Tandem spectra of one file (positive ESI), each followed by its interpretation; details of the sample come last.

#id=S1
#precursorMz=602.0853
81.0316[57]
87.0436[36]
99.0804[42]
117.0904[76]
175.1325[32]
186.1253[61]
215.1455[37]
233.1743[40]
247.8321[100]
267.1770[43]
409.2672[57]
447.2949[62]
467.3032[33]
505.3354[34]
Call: Fragments with one fitting formula: 99.0804 C6H11O+, 87.0436 C4H7O2+. Formula: undetermined. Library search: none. tR 9.3 min.

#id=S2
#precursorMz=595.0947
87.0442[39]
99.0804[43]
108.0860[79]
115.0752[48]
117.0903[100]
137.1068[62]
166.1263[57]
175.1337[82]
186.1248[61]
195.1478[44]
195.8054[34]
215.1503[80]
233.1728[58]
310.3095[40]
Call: Fragments with one fitting formula: 137.1068 C8H13N2+, 115.0752 C6H11O2+, 99.0804 C6H11O+, 87.0442 C4H7O2+. Formula: undetermined. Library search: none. tR 9.4 min.

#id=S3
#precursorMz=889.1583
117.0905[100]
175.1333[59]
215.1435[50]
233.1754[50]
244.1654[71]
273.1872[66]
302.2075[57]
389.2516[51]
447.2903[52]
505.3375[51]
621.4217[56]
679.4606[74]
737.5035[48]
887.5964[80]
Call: Fragments with one fitting formula: 117.0905 C6H13O2+. Formula: undetermined. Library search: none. tR 9.4 min.

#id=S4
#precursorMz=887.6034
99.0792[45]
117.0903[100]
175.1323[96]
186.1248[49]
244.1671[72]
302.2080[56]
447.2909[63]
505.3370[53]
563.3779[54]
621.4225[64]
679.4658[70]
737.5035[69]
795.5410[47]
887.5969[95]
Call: Formula: undetermined. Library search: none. tR 9.4 min.

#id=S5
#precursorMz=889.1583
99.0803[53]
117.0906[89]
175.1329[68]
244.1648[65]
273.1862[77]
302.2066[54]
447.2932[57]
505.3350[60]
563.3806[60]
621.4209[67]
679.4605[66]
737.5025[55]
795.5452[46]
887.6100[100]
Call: Fragments with one fitting formula: 117.0906 C6H13O2+, 99.0803 C6H11O+. Formula: undetermined. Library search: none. tR 9.4 min.

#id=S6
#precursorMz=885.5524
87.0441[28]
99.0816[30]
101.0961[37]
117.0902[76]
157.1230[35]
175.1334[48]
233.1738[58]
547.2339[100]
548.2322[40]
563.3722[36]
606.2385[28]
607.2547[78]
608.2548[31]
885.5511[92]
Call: Ion C55H73N4O6+, likely [M+H]+ of C55H72N4O6; structure open. (p = 0.74). tR 9.4 min.
Ranked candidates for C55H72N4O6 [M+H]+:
  C=CC1=C(C)C2=NC1=CC1=NC(=C(CC)C1=CO)C=c1[nH]c3c(c1C)C(=O)C(C(=O)OC)C=3C1=NC(=C2)C(C)C1CCC(=O)OCC=C(C)CCCC(C)CCCC(C)CCCC(C)C (0.16)
  C=CC1=C(C)C2=NC1=CC1=NC(=CC3=NC4=C(C5=NC(=C2)C(C)C5CCC(=O)OCC=C(C)CCCC(C)CCCC(C)CCCC(C)C)C(O)(C(=O)OC)C(=O)C4=C3C)C(CC)=C1C (0.07)
  C=CC1=C2C=C3N=C(C=c4[nH]c5c(c4C)C(=O)C(C(=O)OC)C=5C4=NC(=CC(=N2)C1=CO)C(C)C4CCC(=O)OCC=C(C)CCCC(C)CCCC(C)CCCC(C)C)C(CC)=C3C (0.03)
  none of these (0.74)
Peaks:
  87.0441 = C4H7O2+
  101.0961 = C6H13O+
  117.0902 = C6H13O2+
  175.1334 = C9H19O3+
  233.1738 = C12H25O4+
  547.2339 = C33H31N4O4+
  607.2547 = C35H35N4O6+
  885.5511 = C55H73N4O6+ precursor

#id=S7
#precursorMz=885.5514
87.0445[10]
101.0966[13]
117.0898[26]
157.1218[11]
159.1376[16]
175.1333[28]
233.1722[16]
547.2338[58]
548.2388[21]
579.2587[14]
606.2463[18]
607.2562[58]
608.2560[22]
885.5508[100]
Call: Ion C55H73N4O6+, likely [M+H]+ of C55H72N4O6; structure open. (p = 0.74). tR 9.4 min.
Ranked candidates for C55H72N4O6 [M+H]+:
  C=CC1=C(C)C2=NC1=CC1=NC(=C(CC)C1=CO)C=c1[nH]c3c(c1C)C(=O)C(C(=O)OC)C=3C1=NC(=C2)C(C)C1CCC(=O)OCC=C(C)CCCC(C)CCCC(C)CCCC(C)C (0.16)
  C=CC1=C(C)C2=NC1=CC1=NC(=CC3=NC4=C(C5=NC(=C2)C(C)C5CCC(=O)OCC=C(C)CCCC(C)CCCC(C)CCCC(C)C)C(O)(C(=O)OC)C(=O)C4=C3C)C(CC)=C1C (0.07)
  C=CC1=C2C=C3N=C(C=c4[nH]c5c(c4C)C(=O)C(C(=O)OC)C=5C4=NC(=CC(=N2)C1=CO)C(C)C4CCC(=O)OCC=C(C)CCCC(C)CCCC(C)CCCC(C)C)C(CC)=C3C (0.03)
  none of these (0.74)
Peaks:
  87.0445 = C4H7O2+
  101.0966 = C6H13O+
  117.0898 = C6H13O2+
  157.1218 = C9H17O2+
  159.1376 = C9H19O2+
  175.1333 = C9H19O3+
  547.2338 = C33H31N4O4+
  579.2587 = C34H35N4O5+
  606.2463 = C35H34N4O6+•
  607.2562 = C35H35N4O6+
  885.5508 = C55H73N4O6+ precursor

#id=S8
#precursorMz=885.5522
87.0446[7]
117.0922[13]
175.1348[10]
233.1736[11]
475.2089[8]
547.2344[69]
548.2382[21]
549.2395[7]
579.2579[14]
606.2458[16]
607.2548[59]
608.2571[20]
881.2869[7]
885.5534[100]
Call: Ion C55H73N4O6+, likely [M+H]+ of C55H72N4O6; structure open. (p = 0.83). tR 9.4 min.
Ranked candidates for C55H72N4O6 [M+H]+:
  C=CC1=C(C)C2=NC1=CC1=NC(=C(CC)C1=CO)C=c1[nH]c3c(c1C)C(=O)C(C(=O)OC)C=3C1=NC(=C2)C(C)C1CCC(=O)OCC=C(C)CCCC(C)CCCC(C)CCCC(C)C (0.30)
  C=CC1=C(C)C2=NC1=CC1=NC(=CC3=NC4=C(C5=NC(=C2)C(C)C5CCC(=O)OCC=C(C)CCCC(C)CCCC(C)CCCC(C)C)C(O)(C(=O)OC)C(=O)C4=C3C)C(CC)=C1C (0.07)
  C=CC1=C2C=C3N=C(C=c4[nH]c5c(c4C)C(=O)C(C(=O)OC)C=5C4=NC(=CC(=N2)C1=CO)C(C)C4CCC(=O)OCC=C(C)CCCC(C)CCCC(C)CCCC(C)C)C(CC)=C3C (0.04)
  none of these (0.59)
Peaks:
  87.0446 = C4H7O2+
  175.1348 = C12H17N+•
  233.1736 = C12H25O4+
  579.2579 = C34H35N4O5+
  606.2458 = C35H34N4O6+•
  607.2548 = C35H35N4O6+
  885.5534 = C55H73N4O6+ precursor

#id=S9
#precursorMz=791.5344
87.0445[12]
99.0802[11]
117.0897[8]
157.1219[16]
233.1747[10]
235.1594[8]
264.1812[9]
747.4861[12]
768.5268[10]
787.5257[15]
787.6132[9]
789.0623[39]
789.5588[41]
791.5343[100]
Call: Fragments with one fitting formula: 157.1219 C9H17O2+, 99.0802 C6H11O+, 87.0445 C4H7O2+. Formula: undetermined. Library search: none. tR 9.5 min.

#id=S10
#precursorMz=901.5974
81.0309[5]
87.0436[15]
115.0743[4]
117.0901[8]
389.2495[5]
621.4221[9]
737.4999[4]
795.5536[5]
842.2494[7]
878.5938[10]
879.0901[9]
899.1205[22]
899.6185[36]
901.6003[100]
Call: Fragments with one fitting formula: 87.0436 C4H7O2+. Formula: undetermined. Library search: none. tR 9.5 min.

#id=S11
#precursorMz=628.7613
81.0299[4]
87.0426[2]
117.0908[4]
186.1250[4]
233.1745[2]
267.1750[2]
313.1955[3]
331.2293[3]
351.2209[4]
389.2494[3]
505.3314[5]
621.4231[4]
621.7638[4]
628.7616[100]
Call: Reads as inorganic or metal-containing ion. This scan alone may not settle the call. (p = 0.78). tR 9.5 min.

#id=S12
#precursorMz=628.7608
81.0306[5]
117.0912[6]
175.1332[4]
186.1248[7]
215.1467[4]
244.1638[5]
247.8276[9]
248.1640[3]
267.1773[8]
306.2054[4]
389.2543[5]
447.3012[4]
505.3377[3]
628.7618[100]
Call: Reads as inorganic or metal-containing ion. This scan alone may not settle the call. (p = 0.78). tR 9.5 min.

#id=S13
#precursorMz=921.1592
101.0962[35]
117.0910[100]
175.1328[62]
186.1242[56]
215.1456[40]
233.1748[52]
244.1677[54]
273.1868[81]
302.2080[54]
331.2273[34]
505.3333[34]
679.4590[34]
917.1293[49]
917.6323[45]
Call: Fragments with one fitting formula: 117.0910 C6H13O2+, 101.0962 C6H13O+. Formula: undetermined. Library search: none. tR 9.5 min.

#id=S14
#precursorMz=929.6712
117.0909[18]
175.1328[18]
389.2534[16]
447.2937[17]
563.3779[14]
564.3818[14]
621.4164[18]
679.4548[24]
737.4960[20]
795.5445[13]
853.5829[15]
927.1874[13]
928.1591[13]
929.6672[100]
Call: Fragments with one fitting formula: 117.0909 C6H13O2+. Formula: undetermined. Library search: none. tR 9.5 min.

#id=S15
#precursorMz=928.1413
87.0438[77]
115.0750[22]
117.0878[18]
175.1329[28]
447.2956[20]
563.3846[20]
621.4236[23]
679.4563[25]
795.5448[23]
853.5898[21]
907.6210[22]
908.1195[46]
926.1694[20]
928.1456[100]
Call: Fragments with one fitting formula: 115.0750 C6H11O2+, 87.0438 C4H7O2+. Formula: undetermined. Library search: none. tR 9.7 min.

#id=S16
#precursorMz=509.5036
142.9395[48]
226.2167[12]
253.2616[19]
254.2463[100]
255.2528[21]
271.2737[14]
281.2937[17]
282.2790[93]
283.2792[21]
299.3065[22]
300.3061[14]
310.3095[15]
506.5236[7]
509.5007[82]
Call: Tentatively N-[2-(tetradecanoylamino)ethyl]hexadecanamide, CCCCCCCCCCCCCCCC(=O)NCCNC(=O)CCCCCCCCCCCCC or a related isomer (C32H64N2O2, [M+H]+). (p = 0.61). tR 9.7 min.
Ranked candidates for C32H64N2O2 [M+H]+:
  N-[2-(tetradecanoylamino)ethyl]hexadecanamide, CCCCCCCCCCCCCCCC(=O)NCCNC(=O)CCCCCCCCCCCCC (0.61)
  none of these (0.39)
Peaks:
  226.2167 = C14H28NO+
  254.2463 = C16H32NO+
  271.2737 = C16H35N2O+
  281.2937 = C18H37N2+
  282.2790 = C18H36NO+
  310.3095 = C20H40NO+
  509.5007 = C32H65N2O2+ precursor

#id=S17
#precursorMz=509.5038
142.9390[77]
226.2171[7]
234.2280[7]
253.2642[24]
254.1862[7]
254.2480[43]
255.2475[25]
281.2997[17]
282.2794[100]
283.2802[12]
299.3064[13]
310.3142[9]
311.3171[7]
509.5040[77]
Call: Tentatively N-[2-(tetradecanoylamino)ethyl]hexadecanamide, CCCCCCCCCCCCCCCC(=O)NCCNC(=O)CCCCCCCCCCCCC or a related isomer (C32H64N2O2, [M+H]+). (p = 0.60). tR 9.7 min.
Ranked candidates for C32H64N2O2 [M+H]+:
  N-[2-(tetradecanoylamino)ethyl]hexadecanamide, CCCCCCCCCCCCCCCC(=O)NCCNC(=O)CCCCCCCCCCCCC (0.60)
  none of these (0.40)
Peaks:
  253.2642 = C16H33N2+
  254.2480 = C16H32NO+
  282.2794 = C18H36NO+
  509.5040 = C32H65N2O2+ precursor

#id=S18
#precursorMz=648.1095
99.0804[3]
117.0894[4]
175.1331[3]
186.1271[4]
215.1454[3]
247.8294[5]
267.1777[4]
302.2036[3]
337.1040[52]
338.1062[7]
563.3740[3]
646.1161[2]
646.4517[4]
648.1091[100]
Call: Fragments with one fitting formula: 99.0804 C6H11O+. Formula candidates: C20H31N3O17PS+ 0.10. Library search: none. tR 9.7 min.

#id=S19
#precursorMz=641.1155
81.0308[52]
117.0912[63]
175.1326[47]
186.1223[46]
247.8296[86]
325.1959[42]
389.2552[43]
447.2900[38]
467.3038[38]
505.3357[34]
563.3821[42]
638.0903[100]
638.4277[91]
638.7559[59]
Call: Ion formula probably C30H25O16+. This scan alone may not settle the call. Some main peaks are unassigned, so the spectrum may be mixed. tR 9.7 min.

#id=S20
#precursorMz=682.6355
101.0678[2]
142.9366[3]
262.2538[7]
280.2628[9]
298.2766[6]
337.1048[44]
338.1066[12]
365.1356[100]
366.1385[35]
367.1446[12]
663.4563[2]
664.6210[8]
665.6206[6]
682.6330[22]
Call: Ion formula C42H84NO5+; adduct and structure open. tR 9.7 min.

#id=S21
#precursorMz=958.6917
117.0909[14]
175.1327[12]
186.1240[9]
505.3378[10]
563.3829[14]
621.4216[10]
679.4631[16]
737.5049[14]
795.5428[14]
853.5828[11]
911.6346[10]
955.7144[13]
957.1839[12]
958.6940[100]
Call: Fragments with one fitting formula: 117.0909 C6H13O2+. Formula: undetermined. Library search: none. tR 9.8 min.

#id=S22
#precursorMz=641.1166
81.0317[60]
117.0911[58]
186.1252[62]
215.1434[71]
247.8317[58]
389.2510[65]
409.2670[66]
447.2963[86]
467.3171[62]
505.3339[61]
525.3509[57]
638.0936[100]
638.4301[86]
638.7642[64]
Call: Ion formula probably C30H25O16+. This scan alone may not settle the call. Some main peaks are unassigned, so the spectrum may be mixed. tR 9.8 min.

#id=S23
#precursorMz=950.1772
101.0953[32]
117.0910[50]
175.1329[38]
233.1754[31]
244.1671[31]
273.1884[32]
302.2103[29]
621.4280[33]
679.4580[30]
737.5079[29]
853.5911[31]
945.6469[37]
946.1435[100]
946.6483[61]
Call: Fragments with one fitting formula: 117.0910 C6H13O2+. Formula: undetermined. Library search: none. tR 9.8 min.

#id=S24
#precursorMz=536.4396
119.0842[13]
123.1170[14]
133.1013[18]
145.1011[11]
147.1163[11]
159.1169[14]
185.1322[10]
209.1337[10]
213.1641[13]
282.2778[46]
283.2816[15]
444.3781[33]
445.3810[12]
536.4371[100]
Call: Fragments with one fitting formula: 159.1169 C12H15+, 147.1163 C11H15+, 145.1011 C11H13+, 133.1013 C10H13+, 123.1170 C9H15+. Formula: undetermined. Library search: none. tR 9.8 min.

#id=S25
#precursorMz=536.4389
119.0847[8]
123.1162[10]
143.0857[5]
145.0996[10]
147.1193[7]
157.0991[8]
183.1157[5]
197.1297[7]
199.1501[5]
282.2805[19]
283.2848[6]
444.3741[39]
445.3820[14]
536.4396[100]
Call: Fragments with one fitting formula: 143.0857 C11H11+, 123.1162 C9H15+, 119.0847 C9H11+. Formula: undetermined. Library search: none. tR 9.8 min.

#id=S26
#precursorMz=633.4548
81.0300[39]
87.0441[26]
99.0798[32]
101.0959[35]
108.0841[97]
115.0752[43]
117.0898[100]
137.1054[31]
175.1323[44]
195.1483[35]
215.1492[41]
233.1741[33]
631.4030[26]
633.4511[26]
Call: Fragments with one fitting formula: 115.0752 C6H11O2+, 101.0959 C6H13O+, 87.0441 C4H7O2+. Formula: undetermined. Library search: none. tR 9.8 min.

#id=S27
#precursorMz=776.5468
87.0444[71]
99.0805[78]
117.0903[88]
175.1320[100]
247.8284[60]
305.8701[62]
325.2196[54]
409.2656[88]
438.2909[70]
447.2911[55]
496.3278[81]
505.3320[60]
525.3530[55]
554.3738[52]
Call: Fragments with one fitting formula: 99.0805 C6H11O+, 87.0444 C4H7O2+. Formula: undetermined. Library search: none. tR 9.8 min.

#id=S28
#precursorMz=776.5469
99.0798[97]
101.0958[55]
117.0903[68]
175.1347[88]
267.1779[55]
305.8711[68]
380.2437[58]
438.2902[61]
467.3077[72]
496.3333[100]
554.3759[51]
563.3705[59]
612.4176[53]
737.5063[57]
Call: Fragments with one fitting formula: 101.0958 C6H13O+. Formula: undetermined. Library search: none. tR 9.8 min.

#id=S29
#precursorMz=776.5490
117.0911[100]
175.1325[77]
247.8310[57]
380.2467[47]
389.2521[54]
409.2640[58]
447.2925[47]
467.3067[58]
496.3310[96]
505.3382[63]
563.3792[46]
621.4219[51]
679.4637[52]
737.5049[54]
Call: Fragments with one fitting formula: 117.0911 C6H13O2+. Formula: undetermined. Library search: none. tR 9.9 min.

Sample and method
Source: Homo sapiens
Instrument: maXis
Material: feces
Study: Danone fermentation study
